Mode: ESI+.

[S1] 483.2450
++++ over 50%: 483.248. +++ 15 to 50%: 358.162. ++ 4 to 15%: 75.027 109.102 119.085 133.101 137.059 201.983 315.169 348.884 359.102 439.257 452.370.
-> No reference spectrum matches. Candidate ion formulas, none certain: C22H35N4O8+, score 0.11. Precursor loses CO2 to 439.257. Low-mass fragments fit 133.101 C10H13+, 119.085 C9H11+, 109.102 C8H13+. Elutes at 261 s.

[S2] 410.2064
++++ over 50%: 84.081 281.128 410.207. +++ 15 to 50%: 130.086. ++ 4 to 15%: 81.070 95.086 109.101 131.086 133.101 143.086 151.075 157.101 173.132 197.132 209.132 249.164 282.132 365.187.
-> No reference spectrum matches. Candidate ion formulas, none certain: C23H28N3O4+, score 0.14. Low-mass fragments fit 173.132 C13H17+, 157.101 C12H13+, 143.086 C11H11+, 133.101 C10H13+, 131.086 C10H11+, 130.086 C6H12NO2+, 109.101 C8H13+, 95.086 C7H11+, 84.081 C5H10N+, 81.070 C6H9+. Commonly read as 84.081 (lysine or pipecolate immonium), though other structures fit. Elutes at 265 s.

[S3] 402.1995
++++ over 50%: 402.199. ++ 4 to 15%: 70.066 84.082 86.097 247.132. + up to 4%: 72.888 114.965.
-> Ion C19H29N3NaO5+, likely [M+Na]+ of C19H29N3O5; structure open. A better scan would help confirm this. Estimated probability 0.92. Elutes at 171 s.
Ranked candidates for C19H29N3O5 [M+Na]+: Thr-Ile-Phe, CCC(C)C(NC(=O)C(N)C(C)O)C(=O)NC(Cc1ccccc1)C(=O)O (10%); something else (90%)
Fragment ions: 402.199 = C19H29N3NaO5+ precursor; 247.132 = C13H17N3O2+•; 114.965 = CNaO5+; 86.097 = C5H12N+; 84.082 = C5H10N+; 70.066 = C4H8N+

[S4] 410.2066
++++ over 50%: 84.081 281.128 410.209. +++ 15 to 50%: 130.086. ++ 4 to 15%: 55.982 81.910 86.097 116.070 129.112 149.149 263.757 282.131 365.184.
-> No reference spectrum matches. Candidate ion formulas, none certain: C23H28N3O4+, score 0.38; C19H34NNaO5P+, score 0.13. Low-mass fragments fit 130.086 C6H12NO2+, 116.070 C5H10NO2+, 86.097 C5H12N+, 84.081 C5H10N+. Commonly read as 84.081 (lysine or pipecolate immonium), though other structures fit. Elutes at 165 s.

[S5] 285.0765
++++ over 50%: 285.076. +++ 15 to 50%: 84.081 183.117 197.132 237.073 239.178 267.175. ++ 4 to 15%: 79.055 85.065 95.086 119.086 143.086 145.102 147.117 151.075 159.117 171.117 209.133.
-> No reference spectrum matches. No formula scored well. Precursor loses CH4S to 237.073. Low-mass fragments fit 143.086 C11H11+, 85.065 C5H9O+, 84.081 C5H10N+, 79.055 C6H7+. Commonly read as 84.081 (lysine or pipecolate immonium), though other structures fit. Elutes at 178 s.

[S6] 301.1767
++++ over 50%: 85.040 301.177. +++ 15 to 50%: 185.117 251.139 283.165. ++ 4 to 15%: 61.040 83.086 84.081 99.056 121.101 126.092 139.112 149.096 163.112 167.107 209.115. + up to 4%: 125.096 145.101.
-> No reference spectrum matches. Candidate ion formulas, none certain: C14H25N2O5+, score 0.68; C15H21N6O+, score 0.20. The first would be C14H24N2O5 as [M+H]+. Assuming C14H25N2O5+: main product ions: 283.165 C14H23N2O4+, 251.139 C13H19N2O3+, 185.117 C10H17O3+, 167.107 C10H15O2+, 163.112 C11H15O+, 149.096 C10H13O+, 139.112 C9H15O+, 126.092 C7H12NO+, 121.101 C9H13+, 99.056 C4H7N2O+, 85.040 C3H5N2O+, 84.081 C5H10N+, 83.086 C6H11+. Elutes at 192 s.

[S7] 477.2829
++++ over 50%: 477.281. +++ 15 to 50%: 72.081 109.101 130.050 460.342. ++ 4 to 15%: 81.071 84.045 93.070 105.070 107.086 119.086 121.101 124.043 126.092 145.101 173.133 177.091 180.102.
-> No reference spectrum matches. No formula scored well. Low-mass fragments fit 173.133 C13H17+, 145.101 C11H13+, 130.050 C5H8NO3+, 126.092 C7H12NO+, 121.101 C9H13+, 119.086 C9H11+, 109.101 C8H13+, 107.086 C8H11+, 105.070 C8H9+, 93.070 C7H9+, 84.045 C4H6NO+, 72.081 C4H10N+. Commonly read as 84.045 (glutamate or glutamine fragment), though other structures fit. Elutes at 225 s.

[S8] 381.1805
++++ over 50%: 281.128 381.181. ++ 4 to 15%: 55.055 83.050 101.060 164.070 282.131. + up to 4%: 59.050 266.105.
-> Ion C22H25N2O4+, likely [M+H]+ of C22H24N2O4; structure open. Estimated probability 0.89. Elutes at 207 s.
Fragment ions: 381.181 = C22H25N2O4+ precursor; 281.128 = C17H17N2O2+; 164.070 = C9H10NO2+; 101.060 = C5H9O2+; 83.050 = C5H7O+; 55.055 = C4H7+

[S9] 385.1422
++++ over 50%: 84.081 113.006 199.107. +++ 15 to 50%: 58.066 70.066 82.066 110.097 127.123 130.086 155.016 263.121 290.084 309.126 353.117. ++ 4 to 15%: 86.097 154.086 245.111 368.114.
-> Tentative composition C17H25N2O6S+. Estimated probability 0.70. Elutes at 169 s.
Fragment ions: 353.117 = C16H21N2O5S+ (CH4O lost); 309.126 = C15H21N2O3S+ (C2H4O3 lost); 290.084 = C15H16NO3S+ (C2H9NO3 lost); 263.121 = C14H19N2OS+; 245.111 = C14H17N2S+; 199.107 = C9H15N2O3+; 155.016 = C7H7O2S+; 154.086 = C8H12NO2+; 130.086 = C6H12NO2+; 127.123 = C7H15N2+; 113.006 = C5H5OS+; 110.097 = C7H12N+; 86.097 = C5H12N+; 84.081 = C5H10N+; 82.066 = C5H8N+; 70.066 = C4H8N+; 58.066 = C3H8N+

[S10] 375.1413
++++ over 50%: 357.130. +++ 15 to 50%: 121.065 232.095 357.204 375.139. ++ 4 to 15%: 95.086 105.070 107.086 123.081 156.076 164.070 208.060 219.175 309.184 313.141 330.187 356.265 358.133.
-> Tentative composition C18H24NaO7+. Estimated probability 0.51. Elutes at 224 s.
Fragment ions: 375.139 = C18H24NaO7+ precursor; 357.130 = C18H22NaO6+ (H2O lost); 313.141 = C17H22NaO4+ (CH2O3 lost); 219.175 = C15H23O+; 123.081 = C8H11O+; 121.065 = C8H9O+; 107.086 = C8H11+; 105.070 = C8H9+; 95.086 = C7H11+

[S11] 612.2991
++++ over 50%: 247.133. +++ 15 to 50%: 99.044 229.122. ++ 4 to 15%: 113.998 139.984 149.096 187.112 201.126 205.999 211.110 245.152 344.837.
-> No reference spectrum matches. No formula scored well. Low-mass fragments fit 149.096 C10H13O+, 99.044 C5H7O2+. Elutes at 386 s.

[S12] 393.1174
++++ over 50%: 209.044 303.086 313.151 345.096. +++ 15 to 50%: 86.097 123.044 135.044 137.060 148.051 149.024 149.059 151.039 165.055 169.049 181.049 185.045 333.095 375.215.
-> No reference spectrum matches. No formula scored well. Precursor loses HPO3 to 313.151. Low-mass fragments fit 123.044 C7H7O2+, 86.097 C5H12N+. Commonly read as 86.097 (leucine or isoleucine immonium), though other structures fit. Elutes at 185 s.

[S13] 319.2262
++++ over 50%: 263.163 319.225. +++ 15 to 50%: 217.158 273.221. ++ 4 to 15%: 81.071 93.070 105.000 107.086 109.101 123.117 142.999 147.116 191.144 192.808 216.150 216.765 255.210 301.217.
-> Ion C20H31O3+, likely [M+H]+ of C20H30O3; structure open. Likely class: Prenol lipids. Estimated probability 0.91. Elutes at 387 s.
Ranked candidates for C20H30O3 [M+H]+: Steviol, C=C1CC23CCC4C(C)(C(=O)O)CCCC4(C)C2CCC1(O)C3 (44%); Isosteviol, CC12CCC3C(CCC4C(C)(C(=O)O)CCCC34C)(CC1=O)C2 (21%); 7alpha-Hydroxykaur-16-en-19-oic acid, C=C1CC23CC1CCC2C1(C)CCCC(C)(C(=O)O)C1CC3O (12%); C=CC1(C)CCC2C(=C(O)CC3C(C)(C(=O)O)CCCC23C)C1 (5%); something else (18%)
Fragment ions: 319.225 = C20H31O3+ precursor; 301.217 = C20H29O2+ (H2O lost); 273.221 = C19H29O+ (CH2O2 lost); 255.210 = C19H27+ (CH2O2 + H2O lost); 217.158 = C15H21O+; 191.144 = C13H19O+; 147.116 = C11H15+; 123.117 = C9H15+; 109.101 = C8H13+; 107.086 = C8H11+; 93.070 = C7H9+; 81.071 = C6H9+

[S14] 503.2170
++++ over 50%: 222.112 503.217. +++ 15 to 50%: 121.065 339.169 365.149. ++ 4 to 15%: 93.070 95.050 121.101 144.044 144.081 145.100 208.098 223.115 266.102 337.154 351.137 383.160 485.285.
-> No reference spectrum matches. Candidate ion formulas, none certain: C21H35N4O8S+, score 0.15. Low-mass fragments fit 144.081 C10H10N+, 121.101 C9H13+, 121.065 C8H9O+, 95.050 C6H7O+, 93.070 C7H9+. Elutes at 238 s.

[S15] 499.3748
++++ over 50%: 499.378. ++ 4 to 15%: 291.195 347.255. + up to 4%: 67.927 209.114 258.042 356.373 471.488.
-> Ion C30H52NaO4+, likely [M+Na]+ of C30H52O4; structure open. Estimated probability 0.70. Elutes at 394 s.
Ranked candidates for C30H52O4 [M+Na]+: Protopanaxatriol, CC(C)=CCCC(C)(O)C1CCC2(C)C1C(O)CC1C3(C)CCC(O)C(C)(C)C3C(O)CC12C (31%); Panaxatriol, CC1(C)CCCC(C)(C2CCC3(C)C2C(O)CC2C4(C)CCC(O)C(C)(C)C4C(O)CC23C)O1 (5%); something else (64%)
Fragment ions: 499.378 = C30H52NaO4+ precursor; 347.255 = C20H36NaO3+; 291.195 = C18H27O3+; 209.114 = C10H18NaO3+

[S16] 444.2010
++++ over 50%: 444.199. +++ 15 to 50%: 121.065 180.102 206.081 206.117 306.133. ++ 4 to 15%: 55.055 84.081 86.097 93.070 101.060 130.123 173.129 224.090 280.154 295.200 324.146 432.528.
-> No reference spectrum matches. No formula scored well. Low-mass fragments fit 173.129 C8H17N2O2+, 130.123 C7H16NO+, 121.065 C8H9O+, 101.060 C5H9O2+, 93.070 C7H9+, 86.097 C5H12N+, 84.081 C5H10N+. Commonly read as 86.097 (leucine or isoleucine immonium), 84.081 (lysine or pipecolate immonium), though other structures fit. Elutes at 198 s.

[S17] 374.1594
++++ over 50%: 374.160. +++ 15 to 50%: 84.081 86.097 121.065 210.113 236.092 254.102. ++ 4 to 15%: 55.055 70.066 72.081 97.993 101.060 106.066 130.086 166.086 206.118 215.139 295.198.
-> Tentative composition C20H24NO6+. Estimated probability 0.53. Elutes at 157 s.
Fragment ions: 374.160 = C20H24NO6+ precursor; 254.102 = C12H16NO5+; 236.092 = C12H14NO4+; 210.113 = C11H16NO3+; 206.118 = C12H16NO2+; 166.086 = C9H12NO2+; 130.086 = C6H12NO2+; 121.065 = C8H9O+; 106.066 = C7H8N+; 101.060 = C5H9O2+; 86.097 = C5H12N+; 84.081 = C5H10N+; 72.081 = C4H10N+; 70.066 = C4H8N+; 55.055 = C4H7+

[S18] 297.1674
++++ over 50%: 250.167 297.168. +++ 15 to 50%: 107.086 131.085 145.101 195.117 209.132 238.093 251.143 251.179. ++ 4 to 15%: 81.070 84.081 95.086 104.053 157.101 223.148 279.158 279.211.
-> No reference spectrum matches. No formula scored well. Precursor loses H2O to 279.158, C3H9N to 238.093. Low-mass fragments fit 157.101 C12H13+, 145.101 C11H13+, 131.085 C10H11+, 107.086 C8H11+, 95.086 C7H11+, 84.081 C5H10N+, 81.070 C6H9+. Commonly read as 84.081 (lysine or pipecolate immonium), though other structures fit. Elutes at 175 s.

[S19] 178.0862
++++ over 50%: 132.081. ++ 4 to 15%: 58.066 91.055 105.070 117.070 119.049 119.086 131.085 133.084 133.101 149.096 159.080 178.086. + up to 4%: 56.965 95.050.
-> Ion C10H12NO2+, likely [M+H]+ of C10H11NO2; structure open. Estimated probability 0.90. Elutes at 158 s.
Ranked candidates for C10H11NO2 [M+H]+: 1,2,3,4-Tetrahydroisoquinoline-3-carboxylic acid, O=C(O)C1Cc2ccccc2CN1 (11%); O=C(O)C1NCCc2ccccc21 (3%); something else (86%)
Fragment ions: 178.086 = C10H12NO2+ precursor; 132.081 = C9H10N+ (CH2O2 lost); 119.086 = C9H11+ (CHNO2 lost); 119.049 = C8H7O+ (C2H5NO lost); 117.070 = C9H9+ (CH3NO2 lost); 105.070 = C8H9+ (C2H3NO2 lost); 91.055 = C7H7+ (C3H5NO2 lost); 58.066 = C3H8N+

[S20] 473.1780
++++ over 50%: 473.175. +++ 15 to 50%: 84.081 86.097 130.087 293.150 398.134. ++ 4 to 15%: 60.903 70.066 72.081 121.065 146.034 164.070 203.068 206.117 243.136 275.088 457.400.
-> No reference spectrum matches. No formula scored well. Low-mass fragments fit 130.087 C6H12NO2+, 121.065 C8H9O+, 86.097 C5H12N+, 84.081 C5H10N+. Commonly read as 86.097 (leucine or isoleucine immonium), 84.081 (lysine or pipecolate immonium), though other structures fit. Elutes at 176 s.

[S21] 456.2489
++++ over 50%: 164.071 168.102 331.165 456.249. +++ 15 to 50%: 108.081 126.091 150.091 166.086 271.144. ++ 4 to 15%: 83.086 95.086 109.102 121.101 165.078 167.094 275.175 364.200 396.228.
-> Tentative composition C25H34N3O5+. Estimated probability 0.69. Elutes at 256 s.
Fragment ions: 456.249 = C25H34N3O5+ precursor; 396.228 = C23H30N3O3+ (C2H4O2 lost); 364.200 = C19H28N2O5+•; 331.165 = C18H23N2O4+; 275.175 = C16H23N2O2+; 271.144 = C16H19N2O2+; 168.102 = C9H14NO2+; 167.094 = C9H13NO2+•; 166.086 = C9H12NO2+; 164.071 = C9H10NO2+; 150.091 = C9H12NO+; 126.091 = C7H12NO+; 121.101 = C9H13+; 109.102 = C8H13+; 108.081 = C7H10N+; 95.086 = C7H11+; 83.086 = C6H11+

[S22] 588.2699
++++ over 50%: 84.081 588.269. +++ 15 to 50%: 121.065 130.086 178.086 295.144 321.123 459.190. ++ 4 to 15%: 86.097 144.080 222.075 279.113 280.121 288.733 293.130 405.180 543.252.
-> Tentative composition C33H38N3O7+. Estimated probability 0.51. Elutes at 216 s.
Fragment ions: 588.269 = C33H38N3O7+ precursor; 405.180 = C24H25N2O4+; 321.123 = C19H17N2O3+; 295.144 = C18H19N2O2+; 279.113 = C17H15N2O2+; 222.075 = C11H12NO4+; 178.086 = C10H12NO2+; 144.080 = C10H10N+; 130.086 = C6H12NO2+; 121.065 = C8H9O+; 86.097 = C5H12N+; 84.081 = C5H10N+

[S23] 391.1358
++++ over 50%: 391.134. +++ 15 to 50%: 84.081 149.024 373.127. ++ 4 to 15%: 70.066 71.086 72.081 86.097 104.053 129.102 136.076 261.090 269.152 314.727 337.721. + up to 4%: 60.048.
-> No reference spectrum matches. Candidate ion formulas, none certain: C16H19N6O6+, score 0.43. Low-mass fragments fit 136.076 C8H10NO+, 129.102 C6H13N2O+, 86.097 C5H12N+, 84.081 C5H10N+, 72.081 C4H10N+, 71.086 C5H11+, 70.066 C4H8N+. Commonly read as 136.076 (tyrosine immonium), 86.097 (leucine or isoleucine immonium), 84.081 (lysine or pipecolate immonium), though other structures fit. Elutes at 157 s.

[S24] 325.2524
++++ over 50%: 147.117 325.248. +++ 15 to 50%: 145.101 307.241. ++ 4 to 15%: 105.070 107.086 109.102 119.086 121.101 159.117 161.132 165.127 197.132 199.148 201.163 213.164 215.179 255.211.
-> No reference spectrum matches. No formula scored well. Low-mass fragments fit 165.127 C11H17O+, 161.132 C12H17+, 159.117 C12H15+, 147.117 C11H15+, 145.101 C11H13+, 121.101 C9H13+, 119.086 C9H11+, 109.102 C8H13+, 107.086 C8H11+, 105.070 C8H9+. Elutes at 330 s.

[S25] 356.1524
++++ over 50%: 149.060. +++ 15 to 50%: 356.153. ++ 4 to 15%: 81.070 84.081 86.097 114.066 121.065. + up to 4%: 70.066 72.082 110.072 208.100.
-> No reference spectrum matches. No formula scored well. Low-mass fragments fit 114.066 C4H8N3O+, 86.097 C5H12N+, 84.081 C5H10N+, 81.070 C6H9+. Elutes at 148 s.

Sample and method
Sample origin: Rattus norvegicus
Mass spectrometer: Q Exactive
Latitude and longitude as deposited: 42.06 N, 87.67 W
Method: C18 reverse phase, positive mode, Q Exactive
Treatment: prebiotic diet (GOS and polydextrose)
Strain: Sprague Dawley
Time: time point 2
Material: feces
Extract: methanol-water methanol-water (1:1)
Data set: ONR Primary - Stool and Plasma
Keywords: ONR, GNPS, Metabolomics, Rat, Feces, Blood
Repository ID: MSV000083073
